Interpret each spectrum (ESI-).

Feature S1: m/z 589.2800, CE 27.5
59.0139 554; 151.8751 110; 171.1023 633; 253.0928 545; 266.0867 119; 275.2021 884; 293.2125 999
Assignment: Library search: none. Candidate ion formulas, none certain: C35H41O8- (score 0.81, explains 86%); C28H46O11P- (score 0.17, explains 93%). Top candidate: [M-H]- of C35H42O8. Under C35H41O8-: fragment formulas: 293.2125 C18H29O3-, 275.2021 C18H27O2-, 253.0928 C9H17O8-, 171.1023 C9H15O3-, 59.0139 C2H3O2-.

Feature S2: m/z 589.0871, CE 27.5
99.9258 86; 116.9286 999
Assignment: Reads as inorganic or metal-containing ion.

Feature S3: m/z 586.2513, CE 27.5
59.0139 104 = C2H3O2-; 130.0873 999 = C6H12NO2-; 542.2614 507 = C26H40NO11- loss of CO2
Assignment: Ion formula probably C27H40NO13-.

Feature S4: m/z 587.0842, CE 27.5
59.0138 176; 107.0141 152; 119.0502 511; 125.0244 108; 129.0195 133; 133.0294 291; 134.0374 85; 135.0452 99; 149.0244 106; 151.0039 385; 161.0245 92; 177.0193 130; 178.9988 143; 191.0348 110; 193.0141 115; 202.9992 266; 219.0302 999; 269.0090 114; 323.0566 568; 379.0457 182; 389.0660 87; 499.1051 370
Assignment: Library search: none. Candidate ion formulas, none certain: C30H19O13- (score 0.83, explains 100%). Top candidate: [M-H]- of C30H20O13. Under C30H19O13-: fragments: 499.1051 C28H19O9-, 389.0660 C22H13O7-, 379.0457 C20H11O8-, 323.0566 C18H11O6-, 219.0302 C11H7O5-, 193.0141 C9H5O5-, 191.0348 C10H7O4-, 177.0193 C9H5O4-, 161.0245 C9H5O3-, 149.0244 C8H5O3-, 135.0452 C8H7O2-, 133.0294 C8H5O2-, 129.0195 C5H5O4-, 125.0244 C6H5O3-, 119.0502 C8H7O-, 59.0138 C2H3O2-.

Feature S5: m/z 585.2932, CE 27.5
59.0139 83 = C2H3O2-; 78.9592 41; 87.0452 628 = C4H7O2-; 125.0242 45 = C6H5O3-; 337.2393 999 = C20H33O4-; 361.2390 47 = C22H33O4-
Assignment: Ion formula probably C29H45O12-.

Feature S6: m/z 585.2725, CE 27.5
59.0139 430 = C2H3O2-; 120.0456 184 = C7H6NO-; 121.0488 55; 122.0610 161 = C7H8NO-; 226.1248 60 = C15H16NO-; 239.0826 220 = C14H11N2O2-; 240.0905 119 = C14H12N2O2-•; 241.0990 178 = C14H13N2O2-; 252.0916 51; 253.0985 591 = C15H13N2O2-; 254.1064 406 = C15H14N2O2-•; 267.1141 456 = C16H15N2O2-; 268.1220 652 = C16H16N2O2-•; 269.1297 960 = C16H17N2O2-; 295.1093 108 = C17H15N2O3-; 311.1043 50 = C17H15N2O4-; 313.1200 253 = C17H17N2O4-; 418.2169 53; 434.1720 113 = C24H24N3O5-; 462.2043 647 = C26H28N3O5-; 463.2123 101 = C28H31O6-; 585.2725 999 = precursor
Assignment: C33H37N4O6-; most likely C33H38N4O6 as [M-H]-. No structure assigned. Class: Tetrapyrroles and derivatives.
Ranked candidates for C33H38N4O6 [M-H]-: C=CC1=C(C)C(Cc2[nH]c(C=c3[nH]c(=CC4=NC(=O)C(C)C4=CC)c(C)c3CCC(=O)O)c(CCC(=O)O)c2C)NC1=O (0.14); C=CC1=C(C)C(=Cc2[nH]c(Cc3[nH]c(C=C4NC(=O)C(C=C)=C4C)c(C)c3CCC(O)O)c(CCC(=O)O)c2C)NC1=O (0.04); something else (0.82)

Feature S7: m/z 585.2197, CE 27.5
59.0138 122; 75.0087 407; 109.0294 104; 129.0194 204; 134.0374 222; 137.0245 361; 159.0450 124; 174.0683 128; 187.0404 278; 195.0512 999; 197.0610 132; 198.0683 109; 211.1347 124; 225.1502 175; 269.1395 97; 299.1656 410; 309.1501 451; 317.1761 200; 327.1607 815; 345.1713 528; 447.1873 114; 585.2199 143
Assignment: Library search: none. Candidate ion formulas, none certain: C27H37O14- (score 0.87, explains 100%). Under C27H37O14-: fragment formulas: 447.1873 C20H31O11-, 345.1713 C20H25O5-, 327.1607 C20H23O4-, 317.1761 C19H25O4-, 309.1501 C20H21O3-, 299.1656 C19H23O3-, 269.1395 C14H21O5-, 225.1502 C13H21O3-, 211.1347 C12H19O3-, 197.0610 C13H9O2-, 195.0512 C6H11O7-, 187.0404 C11H7O3-, 159.0450 C10H7O2-, 137.0245 C7H5O3-, 129.0194 C5H5O4-, 109.0294 C6H5O2-, 75.0087 C2H3O3-, 59.0138 C2H3O2-.

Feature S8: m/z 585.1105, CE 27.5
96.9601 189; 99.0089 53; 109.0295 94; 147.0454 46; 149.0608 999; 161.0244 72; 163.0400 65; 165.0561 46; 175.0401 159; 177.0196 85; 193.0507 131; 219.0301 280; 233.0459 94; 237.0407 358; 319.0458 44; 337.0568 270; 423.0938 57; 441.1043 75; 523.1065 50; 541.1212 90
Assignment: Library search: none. Candidate ion formulas, none certain: C24H25O17- (score 0.89, explains 91%). Top candidate: [M-H]- of C24H26O17. Under C24H25O17-: fragment formulas: 541.1212 C23H25O15-, 441.1043 C19H21O12-, 423.0938 C19H19O11-, 337.0568 C15H13O9-, 319.0458 C15H11O8-, 237.0407 C11H9O6-, 233.0459 C12H9O5-, 219.0301 C11H7O5-, 193.0507 C10H9O4-, 177.0196 C9H5O4-, 175.0401 C10H7O3-, 165.0561 C9H9O3-, 163.0400 C9H7O3-, 161.0244 C9H5O3-, 149.0608 C9H9O2-, 147.0454 C9H7O2-, 109.0295 C6H5O2-, 99.0089 C4H3O3-.

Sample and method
Species named by the depositors: Alsophila spinulosa
Acquired on: Q Exactive
Study: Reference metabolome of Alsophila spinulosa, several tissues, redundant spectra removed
